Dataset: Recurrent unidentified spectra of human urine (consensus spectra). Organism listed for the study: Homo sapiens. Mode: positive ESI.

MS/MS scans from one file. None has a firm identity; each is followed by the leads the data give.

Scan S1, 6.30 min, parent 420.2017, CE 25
strong (>30%): 244.169 [C16H22NO+] 420.202 [C22H30NO7+ (precursor)]
weak (<5%): 199.111 201.127 [C14H17O+] 210.025 227.143 245.173 256.995
Annotation?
Tentatively O=C(O)C1OC(Oc2ccc3c(c2)C24CCCCC2C(C3)NCC4)C(O)C(O)C1O or a related isomer (C22H29NO7, [M+H]+).
Ranked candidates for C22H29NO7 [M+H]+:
- 0.67 O=C(O)C1OC(Oc2ccc3c(c2)C24CCCCC2C(C3)NCC4)C(O)C(O)C1O
- 0.04 O=C(O)C1OC(Oc2ccc3c(c2)C24CCNC(CC2)CC4CC3)C(O)C(O)C1O
- 0.29 something else

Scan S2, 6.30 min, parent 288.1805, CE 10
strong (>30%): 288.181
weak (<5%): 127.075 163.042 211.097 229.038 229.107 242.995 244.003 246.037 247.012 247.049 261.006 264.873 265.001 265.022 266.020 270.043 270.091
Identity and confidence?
Precursor loses C3H9N to 229.107. Fragments with one fitting formula: 127.075 C7H11O2+. Formula: undetermined. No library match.

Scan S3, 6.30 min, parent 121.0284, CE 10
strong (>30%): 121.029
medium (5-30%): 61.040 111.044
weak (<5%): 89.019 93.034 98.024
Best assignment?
The ion is C7H5O2+. A better scan would help confirm this.

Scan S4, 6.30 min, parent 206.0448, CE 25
strong (>30%): 178.050 [C9H8NO3+] 206.045 [C10H8NO4+ (precursor)]
Identity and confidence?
C10H8NO4+; most likely C10H7NO4 as [M+H]+. No structure assigned.
Ranked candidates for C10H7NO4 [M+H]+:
- 0.26 xanthurenic acid, O=C(O)c1cc(O)c2cccc(O)c2n1
- 0.07 4,8-dioxo-1,5-dihydroquinoline-2-carboxylic acid, O=C(O)c1cc(=O)c2c([nH]1)C(=O)C=CC2
- 0.67 something else

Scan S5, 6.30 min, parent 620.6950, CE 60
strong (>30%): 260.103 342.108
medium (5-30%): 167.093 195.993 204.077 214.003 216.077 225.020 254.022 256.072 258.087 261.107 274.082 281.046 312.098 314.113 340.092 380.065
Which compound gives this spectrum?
Fragments with one fitting formula: 167.093 C7H11N4O+. Formula: undetermined. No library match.

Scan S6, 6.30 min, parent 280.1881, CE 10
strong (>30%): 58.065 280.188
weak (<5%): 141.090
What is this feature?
Fragments with one fitting formula: 58.065 C3H8N+. Formula: undetermined. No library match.

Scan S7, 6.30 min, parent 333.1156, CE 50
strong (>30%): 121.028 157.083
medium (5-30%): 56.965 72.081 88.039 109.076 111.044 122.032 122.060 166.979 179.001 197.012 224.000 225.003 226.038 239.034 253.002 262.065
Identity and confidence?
Precursor loses C6H8O6 to 157.083. Fragments with one fitting formula: 122.060 C7H8NO+, 121.028 C7H5O2+, 111.044 C6H7O2+, 109.076 C6H9N2+, 88.039 C3H6NO2+, 72.081 C4H10N+. Formula: undetermined. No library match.

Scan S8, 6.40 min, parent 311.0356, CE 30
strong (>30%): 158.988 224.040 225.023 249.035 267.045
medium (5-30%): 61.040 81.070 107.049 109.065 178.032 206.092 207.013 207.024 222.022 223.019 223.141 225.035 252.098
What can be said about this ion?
Precursor loses CO2 to 267.045, C3H2O3 to 225.035. Fragments with one fitting formula: 109.065 C7H9O+, 107.049 C7H7O+, 81.070 C6H9+. Formula: undetermined. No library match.

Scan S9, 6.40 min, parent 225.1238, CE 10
strong (>30%): 225.124 [C11H17N2O3+ (precursor)]
weak (<5%): 85.029 [C4H5O2+] 95.086 [C7H11+] 107.086 [C8H11+] 140.071 [C7H10NO2+] 147.092 [C9H11N2+] 164.107 [C10H14NO+] 178.225 178.987 181.072 189.102 [C11H13N2O+] 189.128 201.973 207.066 207.102 207.113 [C11H15N2O2+] 207.138 208.043
Identity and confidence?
C11H17N2O3+; most likely C11H16N2O3 as [M+H]+. No structure assigned.
Ranked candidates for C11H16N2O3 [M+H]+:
- 0.11 Nifenalol, CC(C)NCC(O)c1ccc([N+](=O)[O-])cc1
- 0.89 something else

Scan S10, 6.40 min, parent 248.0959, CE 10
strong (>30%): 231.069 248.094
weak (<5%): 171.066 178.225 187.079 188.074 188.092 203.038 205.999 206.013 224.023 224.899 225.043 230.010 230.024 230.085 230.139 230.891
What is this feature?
Precursor loses NH3 to 231.069. Fragments with one fitting formula: 171.066 C8H11O4+. Ranked ion formulas (unconfirmed): C10H18NO4S+ (score 0.43, explains 44%). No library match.

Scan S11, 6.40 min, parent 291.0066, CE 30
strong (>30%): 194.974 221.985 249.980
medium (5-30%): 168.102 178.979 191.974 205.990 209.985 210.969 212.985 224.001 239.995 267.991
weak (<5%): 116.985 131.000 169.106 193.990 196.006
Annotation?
Reads as inorganic or metal-containing ion. A better scan would help confirm this.

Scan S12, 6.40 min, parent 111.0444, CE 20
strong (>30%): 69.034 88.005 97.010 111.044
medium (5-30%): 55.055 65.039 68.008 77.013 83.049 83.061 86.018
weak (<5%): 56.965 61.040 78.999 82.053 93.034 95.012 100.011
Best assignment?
C6H7O2+; most likely C6H6O2 as [M+H]+. No structure assigned.

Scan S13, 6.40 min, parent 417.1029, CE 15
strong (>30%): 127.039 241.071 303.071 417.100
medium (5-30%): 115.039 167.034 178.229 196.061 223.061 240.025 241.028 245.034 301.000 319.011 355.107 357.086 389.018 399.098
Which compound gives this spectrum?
Precursor loses C6H8O6 to 241.071. Fragments with one fitting formula: 127.039 C6H7O3+, 115.039 C5H7O3+. Ranked ion formulas (unconfirmed): C14H23N2NaO9P+ (score 0.10, explains 68%). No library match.

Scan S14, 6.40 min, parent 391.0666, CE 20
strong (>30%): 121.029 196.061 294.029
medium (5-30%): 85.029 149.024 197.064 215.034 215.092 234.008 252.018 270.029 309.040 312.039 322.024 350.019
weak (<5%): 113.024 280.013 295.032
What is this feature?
Precursor loses C6H8O6 to 215.034. Fragments with one fitting formula: 85.029 C4H5O2+. Formula: undetermined. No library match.

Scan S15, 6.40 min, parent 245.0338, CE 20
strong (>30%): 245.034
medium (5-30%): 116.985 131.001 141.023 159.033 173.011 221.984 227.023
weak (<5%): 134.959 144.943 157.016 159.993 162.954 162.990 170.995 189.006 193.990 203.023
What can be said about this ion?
Reads as calcium adduct ion (CaC5H16NO5Cl+).

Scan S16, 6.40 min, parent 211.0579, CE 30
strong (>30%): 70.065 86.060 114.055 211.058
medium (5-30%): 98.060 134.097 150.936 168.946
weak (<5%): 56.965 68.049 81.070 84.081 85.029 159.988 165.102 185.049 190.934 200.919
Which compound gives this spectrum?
Formula: undetermined. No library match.

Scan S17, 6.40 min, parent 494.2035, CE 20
strong (>30%): 476.192 [C24H30NO9+] 494.203 [C24H32NO10+ (precursor)]
medium (5-30%): 300.160 [C18H22NO3+]
weak (<5%): 193.154 199.001 220.189 271.155 282.150 [C18H20NO2+] 292.106 307.975 353.951 385.989 427.243
Annotation?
Tentative composition C24H32NO10+.

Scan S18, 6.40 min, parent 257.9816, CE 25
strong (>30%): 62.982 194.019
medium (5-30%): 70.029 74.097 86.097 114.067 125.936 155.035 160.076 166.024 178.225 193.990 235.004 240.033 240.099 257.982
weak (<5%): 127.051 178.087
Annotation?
Formula: undetermined. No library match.

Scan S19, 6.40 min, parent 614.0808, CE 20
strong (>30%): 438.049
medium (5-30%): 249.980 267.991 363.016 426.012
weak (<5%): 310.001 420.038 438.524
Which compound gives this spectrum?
Reads as inorganic or metal-containing ion. A better scan would help confirm this.

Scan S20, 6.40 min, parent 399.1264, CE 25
strong (>30%): 205.084 [C10H14NaO3+] 223.058 [C9H12NaO5+] 223.095 [C10H16NaO4+]
medium (5-30%): 70.065 71.086 [C5H11+] 101.060 [C5H9O2+] 111.044 [C6H7O2+] 129.055 [C6H9O3+] 211.058 [C8H12NaO5+] 223.107 271.065 339.091 399.127 [C16H24NaO10+ (precursor)]
weak (<5%): 195.087 [C7H15O6+] 241.071 [C11H13O6+] 312.165 318.849 324.821
What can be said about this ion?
Tentative composition C16H24NaO10+.

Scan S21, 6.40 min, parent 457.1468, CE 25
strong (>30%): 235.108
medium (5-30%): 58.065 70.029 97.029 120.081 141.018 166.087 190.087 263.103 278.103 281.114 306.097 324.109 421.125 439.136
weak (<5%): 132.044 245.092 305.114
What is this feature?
Precursor loses H2O to 439.136, C6H8O6 to 281.114. Fragments with one fitting formula: 166.087 C9H12NO2+, 141.018 C6H5O4+, 120.081 C8H10N+, 97.029 C5H5O2+, 70.029 C3H4NO+, 58.065 C3H8N+. Ranked ion formulas (unconfirmed): C19H25N2O11+ (score 0.43, explains 97%); C20H29N2O6S2+ (score 0.10, explains 100%). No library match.

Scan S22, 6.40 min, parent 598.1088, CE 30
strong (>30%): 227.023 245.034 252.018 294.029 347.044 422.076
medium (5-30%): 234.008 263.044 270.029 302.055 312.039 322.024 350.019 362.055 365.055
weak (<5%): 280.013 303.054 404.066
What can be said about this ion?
Precursor loses C6H8O6 to 422.076. Ranked ion formulas (unconfirmed): C21H30NO15P2+ (score 0.22, explains 100%). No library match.

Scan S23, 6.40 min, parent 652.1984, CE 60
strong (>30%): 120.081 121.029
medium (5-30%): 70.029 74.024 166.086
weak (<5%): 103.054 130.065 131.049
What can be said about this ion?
Fragments with one fitting formula: 120.081 C8H10N+, 74.024 C2H4NO2+, 70.029 C3H4NO+. Ranked ion formulas (unconfirmed): C28H34N3O15+ (score 0.13, explains 94%). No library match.

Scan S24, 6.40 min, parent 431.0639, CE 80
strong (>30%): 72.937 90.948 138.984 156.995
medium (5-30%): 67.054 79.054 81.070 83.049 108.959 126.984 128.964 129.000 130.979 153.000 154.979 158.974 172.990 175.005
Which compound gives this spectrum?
Reads as iron adduct ion (FeC16H23O10+).

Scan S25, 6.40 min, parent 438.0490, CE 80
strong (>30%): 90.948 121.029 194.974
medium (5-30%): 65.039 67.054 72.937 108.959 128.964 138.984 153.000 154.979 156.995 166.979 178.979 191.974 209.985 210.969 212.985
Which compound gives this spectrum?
Fragments with one fitting formula: 67.054 C5H7+, 65.039 C5H5+. Formula: undetermined. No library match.
